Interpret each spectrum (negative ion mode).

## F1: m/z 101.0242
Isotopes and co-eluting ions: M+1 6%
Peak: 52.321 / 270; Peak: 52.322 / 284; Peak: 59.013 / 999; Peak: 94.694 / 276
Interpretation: The ion is C4H5O3-. A better scan would help confirm this. Observed at 9.5 min. Energy setting: 35.
Fragment ions: 59.013: C2H3O2- (loss of C2H2O)

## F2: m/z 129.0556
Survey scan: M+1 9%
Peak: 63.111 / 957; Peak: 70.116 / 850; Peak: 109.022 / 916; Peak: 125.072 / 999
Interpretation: Ion formula probably C6H9O3-. A better scan would help confirm this. Some main peaks are unassigned, so the spectrum may be mixed. Observed at 9.4 min. Energy setting: 35.

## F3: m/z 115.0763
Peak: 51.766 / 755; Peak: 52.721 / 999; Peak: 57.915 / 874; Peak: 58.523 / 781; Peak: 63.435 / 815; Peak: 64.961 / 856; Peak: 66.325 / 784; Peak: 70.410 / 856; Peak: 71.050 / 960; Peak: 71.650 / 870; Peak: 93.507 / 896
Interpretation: Ion formula probably C6H11O2-. Some main peaks are unassigned, so the spectrum may be mixed. The spectrum may be mixed. Observed at 9.5 min. Energy setting: 35.

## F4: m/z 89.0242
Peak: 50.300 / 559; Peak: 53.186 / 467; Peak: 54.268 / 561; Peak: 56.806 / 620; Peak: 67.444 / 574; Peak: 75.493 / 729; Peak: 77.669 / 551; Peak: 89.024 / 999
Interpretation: The ion is C3H5O3-. A better scan would help confirm this. Some main peaks are unassigned, so the spectrum may be mixed. Observed at 9.3 min. Energy setting: 35.

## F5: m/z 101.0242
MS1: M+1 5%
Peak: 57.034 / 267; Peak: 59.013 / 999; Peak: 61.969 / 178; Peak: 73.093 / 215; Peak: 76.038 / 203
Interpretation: Ion formula probably C4H5O3-. Observed at 9.4 min. Energy setting: 35.
Fragment ions: 57.034: C3H5O- (loss of CO2) | 59.013: C2H3O2- (loss of C2H2O)

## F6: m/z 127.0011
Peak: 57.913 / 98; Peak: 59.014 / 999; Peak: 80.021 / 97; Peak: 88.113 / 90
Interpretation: Ion C3H4NaO4-, likely [M+Na-2H]- of C3H6O4; structure open. Another ion of the same compound would help confirm this. Observed at 9.5 min. Energy setting: 35.
Fragment ions: 59.014: C2H3O2- (loss of CHNaO2)

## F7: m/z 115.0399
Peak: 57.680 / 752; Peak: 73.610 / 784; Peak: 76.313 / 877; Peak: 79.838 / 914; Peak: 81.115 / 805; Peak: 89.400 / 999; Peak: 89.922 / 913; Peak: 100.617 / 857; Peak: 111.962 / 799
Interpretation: The ion is C5H7O3-. A better scan would help confirm this. Some main peaks are unassigned, so the spectrum may be mixed. The spectrum may be mixed. Observed at 9.3 min. Energy setting: 35.

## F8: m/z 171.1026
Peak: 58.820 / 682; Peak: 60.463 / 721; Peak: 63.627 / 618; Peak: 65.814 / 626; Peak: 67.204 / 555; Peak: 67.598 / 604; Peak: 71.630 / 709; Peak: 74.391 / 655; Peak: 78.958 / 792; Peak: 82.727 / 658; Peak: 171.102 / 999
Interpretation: Ion formula probably C9H15O3-. A better scan would help confirm this. Some main peaks are unassigned, so the spectrum may be mixed. The spectrum may be mixed. Observed at 9.5 min. Energy setting: 35.

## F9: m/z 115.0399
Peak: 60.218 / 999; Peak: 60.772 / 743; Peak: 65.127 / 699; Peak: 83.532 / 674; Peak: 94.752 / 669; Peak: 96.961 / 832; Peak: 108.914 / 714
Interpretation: The ion is C5H7O3-. A better scan would help confirm this. Some main peaks are unassigned, so the spectrum may be mixed. The spectrum may be mixed. Observed at 9.5 min. Energy setting: 35.

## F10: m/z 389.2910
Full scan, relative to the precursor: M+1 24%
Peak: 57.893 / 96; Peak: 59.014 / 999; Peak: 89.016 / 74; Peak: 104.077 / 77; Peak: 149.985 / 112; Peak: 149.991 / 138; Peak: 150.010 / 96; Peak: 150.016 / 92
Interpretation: Ion formula probably C21H41O6-. Observed at 9.3 min. Energy setting: 35.
Fragment ions: 59.014: C2H3O2-

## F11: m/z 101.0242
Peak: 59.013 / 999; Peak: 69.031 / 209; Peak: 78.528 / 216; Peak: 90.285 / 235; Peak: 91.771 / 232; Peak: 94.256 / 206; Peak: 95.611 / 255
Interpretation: The ion is C4H5O3-. A better scan would help confirm this. Some main peaks are unassigned, so the spectrum may be mixed. Observed at 9.3 min. Energy setting: 35.

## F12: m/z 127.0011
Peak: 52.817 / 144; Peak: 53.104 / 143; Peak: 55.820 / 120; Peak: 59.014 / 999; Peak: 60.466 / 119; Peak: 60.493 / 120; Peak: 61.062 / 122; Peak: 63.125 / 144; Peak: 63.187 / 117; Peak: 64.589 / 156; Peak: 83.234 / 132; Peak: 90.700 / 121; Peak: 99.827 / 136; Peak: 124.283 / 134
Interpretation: The ion is C3H4NaO4-. Another ion of the same compound would help confirm this. Some main peaks are unassigned, so the spectrum may be mixed. Observed at 9.3 min. Energy setting: 35.

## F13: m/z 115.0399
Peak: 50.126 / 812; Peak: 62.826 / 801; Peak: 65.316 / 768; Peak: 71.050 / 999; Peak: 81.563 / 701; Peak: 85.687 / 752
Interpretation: The ion is C5H7O3-. A better scan would help confirm this. Some main peaks are unassigned, so the spectrum may be mixed. The spectrum may be mixed. Observed at 9.4 min. Energy setting: 35.

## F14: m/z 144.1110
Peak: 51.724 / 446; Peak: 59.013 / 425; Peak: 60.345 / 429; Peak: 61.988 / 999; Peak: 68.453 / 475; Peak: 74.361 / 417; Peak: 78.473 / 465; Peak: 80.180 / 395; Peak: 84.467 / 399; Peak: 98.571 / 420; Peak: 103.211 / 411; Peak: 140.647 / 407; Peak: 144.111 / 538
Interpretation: Ion formula probably C8H15O2-. What was isolated is the M+1 isotope of that ion. Observed at 9.5 min. Energy setting: 35.

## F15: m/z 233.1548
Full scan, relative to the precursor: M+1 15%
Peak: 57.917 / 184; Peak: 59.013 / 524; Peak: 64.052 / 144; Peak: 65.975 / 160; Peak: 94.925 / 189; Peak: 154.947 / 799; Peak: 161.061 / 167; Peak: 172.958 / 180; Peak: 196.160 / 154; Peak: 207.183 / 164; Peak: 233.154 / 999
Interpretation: The ion is C15H21O2-. A better scan would help confirm this. Observed at 9.4 min. Energy setting: 35.

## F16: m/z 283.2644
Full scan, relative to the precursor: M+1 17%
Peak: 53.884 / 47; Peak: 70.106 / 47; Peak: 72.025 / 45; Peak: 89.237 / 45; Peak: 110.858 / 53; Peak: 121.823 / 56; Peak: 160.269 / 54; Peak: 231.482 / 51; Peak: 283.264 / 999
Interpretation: The ion is C18H35O2-. A better scan would help confirm this. Observed at 9.4 min. Energy setting: 35.

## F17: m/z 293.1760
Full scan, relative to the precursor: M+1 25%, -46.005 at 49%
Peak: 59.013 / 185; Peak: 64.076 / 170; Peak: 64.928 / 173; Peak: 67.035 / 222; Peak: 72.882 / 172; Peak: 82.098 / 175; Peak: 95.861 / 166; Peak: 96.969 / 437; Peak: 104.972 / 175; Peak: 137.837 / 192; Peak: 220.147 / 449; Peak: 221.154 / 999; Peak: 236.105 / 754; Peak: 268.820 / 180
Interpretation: The ion is C17H25O4-. A better scan would help confirm this. Observed at 9.4 min. Energy setting: 35.
Fragment ions: 59.013: C2H3O2- | 220.147: C14H20O2-• | 221.154: C14H21O2- (loss of C3H4O2) | 236.105: C13H16O4-•

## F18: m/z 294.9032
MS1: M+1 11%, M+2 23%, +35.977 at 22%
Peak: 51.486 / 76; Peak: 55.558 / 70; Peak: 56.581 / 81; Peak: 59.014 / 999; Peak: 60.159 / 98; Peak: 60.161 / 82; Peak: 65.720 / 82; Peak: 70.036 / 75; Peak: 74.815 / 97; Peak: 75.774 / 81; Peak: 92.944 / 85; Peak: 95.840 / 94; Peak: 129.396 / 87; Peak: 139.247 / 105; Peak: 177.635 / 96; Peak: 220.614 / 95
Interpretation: Likely salt cluster ion: C4H6O8ClK2-. A better scan would help confirm this. Observed at 9.5 min. Energy setting: 35.

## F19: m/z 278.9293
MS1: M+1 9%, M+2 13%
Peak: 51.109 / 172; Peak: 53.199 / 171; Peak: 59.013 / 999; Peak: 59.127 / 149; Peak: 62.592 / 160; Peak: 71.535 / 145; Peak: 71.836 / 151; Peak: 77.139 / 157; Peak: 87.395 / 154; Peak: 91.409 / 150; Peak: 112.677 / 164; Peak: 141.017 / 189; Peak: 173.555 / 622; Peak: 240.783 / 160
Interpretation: Likely salt cluster ion: C4H6O8ClNaK-. A better scan would help confirm this. Observed at 9.4 min. Energy setting: 35.

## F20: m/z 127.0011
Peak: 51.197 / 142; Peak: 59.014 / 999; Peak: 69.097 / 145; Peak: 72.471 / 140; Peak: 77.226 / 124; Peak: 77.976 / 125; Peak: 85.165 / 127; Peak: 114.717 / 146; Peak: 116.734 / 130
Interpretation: Ion formula probably C3H4NaO4-. Another ion of the same compound would help confirm this. Some main peaks are unassigned, so the spectrum may be mixed. Observed at 9.4 min. Energy setting: 35.

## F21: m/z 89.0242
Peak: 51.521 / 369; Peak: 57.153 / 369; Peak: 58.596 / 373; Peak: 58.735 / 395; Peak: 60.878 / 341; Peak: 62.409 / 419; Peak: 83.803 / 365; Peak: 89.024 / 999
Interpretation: Ion formula probably C3H5O3-. A better scan would help confirm this. Some main peaks are unassigned, so the spectrum may be mixed. Observed at 9.4 min. Energy setting: 35.

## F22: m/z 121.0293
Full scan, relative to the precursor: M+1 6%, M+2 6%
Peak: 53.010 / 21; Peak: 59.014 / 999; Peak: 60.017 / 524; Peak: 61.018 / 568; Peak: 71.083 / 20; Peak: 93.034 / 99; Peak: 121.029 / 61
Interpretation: Ion C7H5O2-, likely [M-H]- of C7H6O2; structure open. Some main peaks are unassigned, so the spectrum may be mixed. Observed at 9.4 min. Energy setting: 35.

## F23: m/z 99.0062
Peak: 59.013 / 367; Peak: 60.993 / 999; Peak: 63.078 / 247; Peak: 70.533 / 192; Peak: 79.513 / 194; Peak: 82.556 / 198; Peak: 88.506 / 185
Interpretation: Likely salt cluster ion: C2H4O3Na-. A better scan would help confirm this. The spectrum may be mixed. Observed at 9.4 min. Energy setting: 35.

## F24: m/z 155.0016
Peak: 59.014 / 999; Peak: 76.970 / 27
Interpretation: Ion formula probably C3H7O5S-. This spectrum alone may not be enough to confirm it. Observed at 9.4 min. Energy setting: 35.
Fragment ions: 59.014: C2H3O2- (loss of CH4O3S)
Candidates for C3H8O5S [M-H]-, with the chance of each: LLQ, O=S(=O)(O)CC(O)CO, p=45% | 2,2-dihydroxypropane-1-sulfonic acid, CC(O)(O)CS(=O)(=O)O, p=3% | not listed, p=52%

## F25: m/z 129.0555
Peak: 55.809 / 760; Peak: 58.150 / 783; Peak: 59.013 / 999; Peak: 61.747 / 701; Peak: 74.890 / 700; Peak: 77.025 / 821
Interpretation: Ion formula probably C6H9O3-. Some main peaks are unassigned, so the spectrum may be mixed. Observed at 9.3 min. Energy setting: 35.

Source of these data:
Sample origin: Vibrio cholerae
Mass spectrometer: Thermo Fusion Orbitrap
Material: bacterial cells
Strain: N16961 background
Method: hilic neg
Project: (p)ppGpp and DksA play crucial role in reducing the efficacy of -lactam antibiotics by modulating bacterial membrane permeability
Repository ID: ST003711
